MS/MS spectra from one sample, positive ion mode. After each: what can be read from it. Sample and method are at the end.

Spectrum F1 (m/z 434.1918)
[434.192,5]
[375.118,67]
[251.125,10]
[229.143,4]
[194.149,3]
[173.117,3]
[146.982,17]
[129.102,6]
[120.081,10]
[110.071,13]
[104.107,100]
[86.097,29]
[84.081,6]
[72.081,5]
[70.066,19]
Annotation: Tentatively the lipid LPC 9:1;O (C17H34NO8P, [M+Na]+). tR 2.7 min.
Peaks:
  m/z 70.066 C4H8N+
  m/z 72.081 C4H10N+
  m/z 84.081 C5H10N+
  m/z 86.097 C5H12N+
  m/z 104.107 C5H14NO+
  m/z 120.081 C8H10N+
  m/z 146.982 C2H5NaO4P+
  m/z 229.143 C12H21O4+
  m/z 251.125 C12H20NaO4+
  m/z 375.118 C14H25NaO8P+
  m/z 434.192 C17H34NNaO8P+ (precursor)

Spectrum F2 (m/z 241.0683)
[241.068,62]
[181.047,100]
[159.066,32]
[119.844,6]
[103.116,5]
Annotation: Likely triacetin, CC(=O)OCC(COC(C)=O)OC(C)=O or a close isomer (C9H14O6, [M+Na]+). tR 2.6 min.
Chance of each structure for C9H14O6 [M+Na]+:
  triacetin, CC(=O)OCC(COC(C)=O)OC(C)=O, p=44%
  dimethyl 3-acetyloxypentanedioate, COC(=O)CC(CC(=O)OC)OC(C)=O, p=6%
  none of these, p=50%
Peaks:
  m/z 159.066 C7H11O4+
  m/z 181.047 C7H10NaO4+
  m/z 241.068 C9H14NaO6+ (precursor)

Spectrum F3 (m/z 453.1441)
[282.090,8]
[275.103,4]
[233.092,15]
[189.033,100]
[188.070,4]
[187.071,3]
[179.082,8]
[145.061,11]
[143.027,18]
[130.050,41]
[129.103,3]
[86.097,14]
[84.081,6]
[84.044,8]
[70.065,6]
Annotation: Likely formula C19H24N4O7S ([M+H]+, ion C19H25N4O7S+). tR 2.6 min.
Chance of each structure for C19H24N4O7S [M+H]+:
  CC(=O)NC(CCC(=O)NC(CSC=Nc1ccccc1)C(=O)NCC(=O)O)C(=O)O (in silico), p=18%
  none of these, p=82%
Peaks:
  m/z 70.065 C4H8N+
  m/z 84.044 C4H6NO+
  m/z 84.081 C5H10N+
  m/z 86.097 C5H12N+
  m/z 130.050 C5H8NO3+
  m/z 143.027 C5H7N2OS+
  m/z 145.061 C5H9N2O3+
  m/z 179.082 C9H11N2O2+
  m/z 233.092 C12H13N2O3+
  m/z 282.090 C12H16N3O3S+

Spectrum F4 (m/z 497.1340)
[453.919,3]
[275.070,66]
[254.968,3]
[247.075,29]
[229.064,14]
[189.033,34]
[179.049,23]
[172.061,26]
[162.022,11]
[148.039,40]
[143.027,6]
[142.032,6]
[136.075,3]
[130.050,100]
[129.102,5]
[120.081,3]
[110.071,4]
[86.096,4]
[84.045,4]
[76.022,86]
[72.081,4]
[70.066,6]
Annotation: Likely formula C20H24N4O9S ([M+H]+, ion C20H25N4O9S+). tR 2.6 min.
Peaks:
  m/z 70.066 C4H8N+
  m/z 76.022 C2H6NS+
  m/z 86.096 C5H12N+
  m/z 129.102 C6H13N2O+
  m/z 130.050 C5H8NO3+
  m/z 142.032 C6H8NOS+
  m/z 143.027 C5H7N2OS+
  m/z 148.039 C8H6NO2+
  m/z 162.022 C5H8NO3S+
  m/z 172.061 C7H10NO4+

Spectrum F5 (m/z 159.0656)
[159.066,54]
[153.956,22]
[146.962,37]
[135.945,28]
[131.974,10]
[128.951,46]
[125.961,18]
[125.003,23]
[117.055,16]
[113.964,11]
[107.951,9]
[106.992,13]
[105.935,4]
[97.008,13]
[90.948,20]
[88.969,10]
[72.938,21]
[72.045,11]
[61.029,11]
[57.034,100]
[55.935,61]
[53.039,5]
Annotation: Tentative composition C7H11O4+. Possibly formed in the source. Some main peaks are unassigned, so the spectrum may be mixed. tR 2.1 min.

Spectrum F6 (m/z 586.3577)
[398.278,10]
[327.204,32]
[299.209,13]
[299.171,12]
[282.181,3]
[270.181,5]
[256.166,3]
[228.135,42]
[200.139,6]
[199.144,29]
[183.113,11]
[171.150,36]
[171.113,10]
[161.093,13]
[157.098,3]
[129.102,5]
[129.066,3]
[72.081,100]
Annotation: Tentative composition C26H48N7O8+. tR 2.1 min.
Peaks:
  m/z 72.081 C4H10N+
  m/z 129.102 C6H13N2O+
  m/z 161.093 C6H13N2O3+
  m/z 171.113 C8H15N2O2+
  m/z 171.150 C9H19N2O+
  m/z 183.113 C9H15N2O2+
  m/z 199.144 C10H19N2O2+
  m/z 200.139 C9H18N3O2+
  m/z 228.135 C10H18N3O3+
  m/z 270.181 C13H24N3O3+
  m/z 299.209 C14H27N4O3+
  m/z 327.204 C15H27N4O4+

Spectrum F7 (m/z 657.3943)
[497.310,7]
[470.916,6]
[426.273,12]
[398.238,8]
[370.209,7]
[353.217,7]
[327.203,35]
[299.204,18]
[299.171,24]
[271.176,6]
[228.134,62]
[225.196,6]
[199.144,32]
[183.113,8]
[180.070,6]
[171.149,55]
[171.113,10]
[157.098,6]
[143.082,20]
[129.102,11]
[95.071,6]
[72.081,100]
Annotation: By mass alone: 171.149 C9H19N2O+, 171.113 C8H15N2O2+, 157.098 C7H13N2O2+, 143.082 C6H11N2O2+, 129.102 C6H13N2O+, 72.081 C4H10N+. tR 2.3 min.

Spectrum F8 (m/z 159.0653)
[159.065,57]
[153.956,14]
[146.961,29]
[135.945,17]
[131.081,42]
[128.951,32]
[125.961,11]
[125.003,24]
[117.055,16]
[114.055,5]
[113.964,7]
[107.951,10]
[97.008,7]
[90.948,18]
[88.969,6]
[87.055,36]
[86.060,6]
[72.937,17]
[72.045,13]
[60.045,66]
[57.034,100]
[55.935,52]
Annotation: Tentative composition C7H11O4+. This scan alone may not settle the call. Some main peaks are unassigned, so the spectrum may be mixed. tR 2.6 min.

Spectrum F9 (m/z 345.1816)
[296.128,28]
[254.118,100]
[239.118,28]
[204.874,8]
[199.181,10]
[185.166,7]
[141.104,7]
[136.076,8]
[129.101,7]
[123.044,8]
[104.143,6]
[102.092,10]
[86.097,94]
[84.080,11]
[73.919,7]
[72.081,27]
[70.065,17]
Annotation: Tentative composition C19H25N2O4+. tR 2.9 min.
Peaks:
  m/z 70.065 C4H8N+
  m/z 72.081 C4H10N+
  m/z 84.080 C5H10N+
  m/z 86.097 C5H12N+
  m/z 102.092 C5H12NO+
  m/z 123.044 C7H7O2+
  m/z 136.076 C8H10NO+
  m/z 239.118 C15H15N2O+
  m/z 254.118 C16H16NO2+
  m/z 296.128 C18H18NO3+

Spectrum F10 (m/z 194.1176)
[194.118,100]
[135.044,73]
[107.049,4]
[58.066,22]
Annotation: Tentatively (4-carboxyphenyl)methyl-trimethylazanium, C[N+](C)(C)Cc1ccc(C(=O)O)cc1 (C11H16NO2, [M]+). tR 2.6 min.
Chance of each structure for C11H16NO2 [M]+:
  (4-carboxyphenyl)methyl-trimethylazanium, C[N+](C)(C)Cc1ccc(C(=O)O)cc1, p=58%
  (3-carboxyphenyl)methyl-trimethylazanium, C[N+](C)(C)Cc1cccc(C(=O)O)c1, p=6%
  none of these, p=36%
Peaks:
  m/z 58.066 C3H8N+
  m/z 107.049 C7H7O+
  m/z 135.044 C8H7O2+
  m/z 194.118 C11H16NO2+ (precursor)

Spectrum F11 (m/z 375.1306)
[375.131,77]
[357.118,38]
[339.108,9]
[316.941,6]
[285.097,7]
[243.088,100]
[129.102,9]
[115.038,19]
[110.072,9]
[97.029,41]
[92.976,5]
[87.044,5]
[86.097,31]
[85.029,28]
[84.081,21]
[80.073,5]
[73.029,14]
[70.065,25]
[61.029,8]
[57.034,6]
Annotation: Likely formula C17H18N4O6 ([M+H]+, ion C17H19N4O6+). Likely class: Pteridines and derivatives. tR 2.6 min.
Chance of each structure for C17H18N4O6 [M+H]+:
  Vitamin B2 aldehyde, Cc1cc2nc3c(=O)[nH]c(=O)nc-3n(CC(O)C(O)C(O)C=O)c2cc1C, p=30%
  Cc1cc2nc3c(=O)[nH]c(=O)nc-3n(CC3OC(O)C(O)C3O)c2cc1C, p=14%
  none of these, p=56%
Peaks:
  m/z 57.034 C3H5O+
  m/z 61.029 C2H5O2+
  m/z 70.065 C4H8N+
  m/z 73.029 C3H5O2+
  m/z 84.081 C5H10N+
  m/z 85.029 C4H5O2+
  m/z 86.097 C5H12N+
  m/z 87.044 C4H7O2+
  m/z 97.029 C5H5O2+
  m/z 110.072 C5H8N3+
  m/z 115.038 C5H7O3+
  m/z 129.102 C6H13N2O+
  m/z 243.088 C12H11N4O2+
  m/z 375.131 C17H19N4O6+ (precursor)

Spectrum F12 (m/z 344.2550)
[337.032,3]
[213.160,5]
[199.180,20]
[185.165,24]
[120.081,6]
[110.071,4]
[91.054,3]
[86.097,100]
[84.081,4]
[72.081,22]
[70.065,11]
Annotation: Tentatively Val-Leu-Ile, CCC(C)C(NC(=O)C(CC(C)C)NC(=O)C(N)C(C)C)C(=O)O or a related isomer (C17H33N3O4, [M+H]+). Likely class: Polypeptides. tR 2.8 min.
Chance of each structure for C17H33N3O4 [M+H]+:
  Val-Ile-Ile, CCC(C)C(NC(=O)C(NC(=O)C(N)C(C)C)C(C)CC)C(=O)O, p=6%
  Val-Ile-Leu, CCC(C)C(NC(=O)C(N)C(C)C)C(=O)NC(CC(C)C)C(=O)O, p=4%
  Val-Leu-Ile, CCC(C)C(NC(=O)C(CC(C)C)NC(=O)C(N)C(C)C)C(=O)O, p=3%
  none of these, p=87%
Peaks:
  m/z 70.065 C4H8N+
  m/z 72.081 C4H10N+
  m/z 86.097 C5H12N+
  m/z 110.071 C5H8N3+
  m/z 120.081 C8H10N+
  m/z 185.165 C10H21N2O+
  m/z 199.180 C11H23N2O+
  m/z 213.160 C11H21N2O2+

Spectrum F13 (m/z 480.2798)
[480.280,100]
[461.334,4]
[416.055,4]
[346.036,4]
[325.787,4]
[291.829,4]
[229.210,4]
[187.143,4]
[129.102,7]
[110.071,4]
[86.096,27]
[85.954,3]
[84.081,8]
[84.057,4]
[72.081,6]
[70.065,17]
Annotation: By mass alone: 129.102 C6H13N2O+, 110.071 C5H8N3+, 86.096 C5H12N+, 84.081 C5H10N+, 72.081 C4H10N+, 70.065 C4H8N+. Often a marker: 86.096 (leucine or isoleucine immonium), 84.081 (lysine or pipecolate immonium), 70.065 (proline immonium); isomers are possible. tR 2.6 min.

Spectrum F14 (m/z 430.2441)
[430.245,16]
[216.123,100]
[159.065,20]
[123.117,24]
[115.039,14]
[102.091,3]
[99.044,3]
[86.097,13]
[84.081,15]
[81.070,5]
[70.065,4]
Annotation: Likely COC(=O)CCC(=O)OCCN1C(C)(C)CC(OC(=O)CCC(=O)OC)CC1(C)C (C21H35NO8, [M+H]+). Likely class: Carboxylic acids and derivatives. tR 3.1 min.
Chance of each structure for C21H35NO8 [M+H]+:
  COC(=O)CCC(=O)OCCN1C(C)(C)CC(OC(=O)CCC(=O)OC)CC1(C)C, p=76%
  none of these, p=24%
Peaks:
  m/z 81.070 C6H9+
  m/z 84.081 C5H10N+ tetrahydropyridinium (piperidine type)
  m/z 86.097 C5H12N+
  m/z 115.039 C5H7O3+ from *C(=O)CCC(=O)OC
  m/z 123.117 C9H15+
  m/z 159.065 C7H11O4+ from *CCOC(=O)CCC(=O)OC
  m/z 216.123 C10H18NO4+
  m/z 430.245 C21H36NO8+ (precursor)

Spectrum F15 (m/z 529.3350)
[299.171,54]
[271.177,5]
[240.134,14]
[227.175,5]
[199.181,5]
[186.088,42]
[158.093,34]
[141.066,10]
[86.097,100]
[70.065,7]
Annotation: Likely formula C24H44N6O7 ([M+H]+, ion C24H45N6O7+). Likely class: Carboxylic acids and derivatives. This scan alone may not settle the call. tR 2.9 min.
Peaks:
  m/z 70.065 C4H8N+
  m/z 86.097 C5H12N+
  m/z 141.066 C6H9N2O2+
  m/z 158.093 C6H12N3O2+
  m/z 186.088 C7H12N3O3+
  m/z 199.181 C11H23N2O+
  m/z 227.175 C12H23N2O2+
  m/z 240.134 C11H18N3O3+
  m/z 271.177 C12H23N4O3+
  m/z 299.171 C13H23N4O4+

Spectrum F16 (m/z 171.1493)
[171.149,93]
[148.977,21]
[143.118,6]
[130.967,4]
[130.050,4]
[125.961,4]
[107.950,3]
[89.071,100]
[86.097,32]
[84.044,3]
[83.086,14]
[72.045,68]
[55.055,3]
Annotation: Likely formula C9H18N2O ([M+H]+, ion C9H19N2O+). tR 2.6 min.
Peaks:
  m/z 72.045 C3H6NO+
  m/z 83.086 C6H11+
  m/z 86.097 C5H12N+
  m/z 89.071 C3H9N2O+
  m/z 143.118 C7H15N2O+
  m/z 171.149 C9H19N2O+ (precursor)

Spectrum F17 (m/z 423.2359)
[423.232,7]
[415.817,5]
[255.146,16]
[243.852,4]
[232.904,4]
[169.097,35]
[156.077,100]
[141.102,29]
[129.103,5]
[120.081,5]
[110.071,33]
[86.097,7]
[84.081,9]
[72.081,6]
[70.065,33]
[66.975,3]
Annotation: Likely formula C19H30N6O5 ([M+H]+, ion C19H31N6O5+). Likely class: Polypeptides. tR 2.4 min.
Chance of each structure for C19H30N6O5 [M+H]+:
  CC(NC(=O)C1CCCN1)C(=O)NC(C(=O)NC(Cc1cnc[nH]1)C(=O)O)C(C)C (in silico), p=13%
  CC(N)C(=O)N1CCCC1C(=O)NC(C(=O)NC(Cc1cnc[nH]1)C(=O)O)C(C)C (in silico), p=8%
  none of these, p=79%
Peaks:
  m/z 70.065 C4H8N+
  m/z 72.081 C4H10N+
  m/z 84.081 C5H10N+
  m/z 86.097 C5H12N+
  m/z 110.071 C5H8N3+
  m/z 120.081 C8H10N+
  m/z 129.103 C6H13N2O+
  m/z 141.102 C7H13N2O+
  m/z 156.077 C6H10N3O2+
  m/z 169.097 C8H13N2O2+
  m/z 255.146 C11H19N4O3+
  m/z 423.232 C19H31N6O5+ (precursor)

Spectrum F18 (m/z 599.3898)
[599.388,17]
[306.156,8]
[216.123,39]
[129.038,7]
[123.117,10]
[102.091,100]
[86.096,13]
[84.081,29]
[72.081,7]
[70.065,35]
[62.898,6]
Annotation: Candidate ion formulas, none certain: C31H55N2O9+ 0.79. If C31H55N2O9+: fragment formulas: 306.156 C13H24NO7+, 216.123 C10H18NO4+, 123.117 C9H15+, 102.091 C5H12NO+, 86.096 C5H12N+, 84.081 C5H10N+, 72.081 C4H10N+, 70.065 C4H8N+. tR 2.8 min.

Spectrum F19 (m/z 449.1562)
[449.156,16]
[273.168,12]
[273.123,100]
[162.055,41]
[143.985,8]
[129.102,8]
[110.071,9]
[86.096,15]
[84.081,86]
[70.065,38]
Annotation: Losses from the precursor: C6H8O6 to 273.123. By mass alone: 110.071 C5H8N3+, 86.096 C5H12N+, 84.081 C5H10N+, 70.065 C4H8N+. Often a marker: 86.096 (leucine or isoleucine immonium), 84.081 (lysine or pipecolate immonium), 70.065 (proline immonium); isomers are possible. tR 2.7 min.

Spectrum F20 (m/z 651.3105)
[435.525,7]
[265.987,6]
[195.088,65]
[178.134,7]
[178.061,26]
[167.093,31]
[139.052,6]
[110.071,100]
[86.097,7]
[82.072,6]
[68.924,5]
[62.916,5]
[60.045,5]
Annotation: By mass alone: 167.093 C7H11N4O+, 110.071 C5H8N3+, 86.097 C5H12N+, 60.045 C2H6NO+. Often a marker: 110.071 (histidine immonium); isomers are possible. tR 2.5 min.

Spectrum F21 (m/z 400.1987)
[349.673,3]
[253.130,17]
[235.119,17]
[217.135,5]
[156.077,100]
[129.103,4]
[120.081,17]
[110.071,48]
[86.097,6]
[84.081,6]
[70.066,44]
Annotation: Tentatively NC(Cc1ccccc1)C(=O)N1CCCC1C(=O)NC(Cc1cnc[nH]1)C(=O)O or a related isomer (C20H25N5O4, [M+H]+). Likely class: Polypeptides. tR 2.4 min.
Chance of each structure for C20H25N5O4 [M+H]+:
  NC(Cc1ccccc1)C(=O)N1CCCC1C(=O)NC(Cc1cnc[nH]1)C(=O)O, p=52%
  O=C(O)C(Cc1cnc[nH]1)NC(=O)C(Cc1ccccc1)NC(=O)C1CCCN1, p=12%
  none of these, p=36%
Peaks:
  m/z 70.066 C4H8N+
  m/z 84.081 C5H10N+
  m/z 86.097 C5H12N+
  m/z 110.071 C5H8N3+
  m/z 120.081 C8H10N+
  m/z 156.077 C6H10N3O2+
  m/z 217.135 C13H17N2O+
  m/z 235.119 C11H15N4O2+
  m/z 253.130 C11H17N4O3+

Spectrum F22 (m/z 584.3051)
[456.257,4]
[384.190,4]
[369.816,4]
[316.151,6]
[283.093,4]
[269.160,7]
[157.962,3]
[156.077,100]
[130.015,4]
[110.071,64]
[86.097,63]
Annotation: Likely formula C25H41N7O9 ([M+H]+, ion C25H42N7O9+). This scan alone may not settle the call. tR 2.3 min.
Peaks:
  m/z 86.097 C5H12N+
  m/z 110.071 C5H8N3+
  m/z 156.077 C6H10N3O2+
  m/z 269.160 C11H25O7+
  m/z 316.151 C13H22N3O6+
  m/z 456.257 C19H34N7O6+

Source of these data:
Organism: Mus musculus
MS platform: Q Exactive
This injection: method: reverse phase C18, positive ESI, Q Exactive; material: gallbladder; extract: methanol-water (1:1)
Dataset: ABX 3D Mouse Plates 1-16
MassIVE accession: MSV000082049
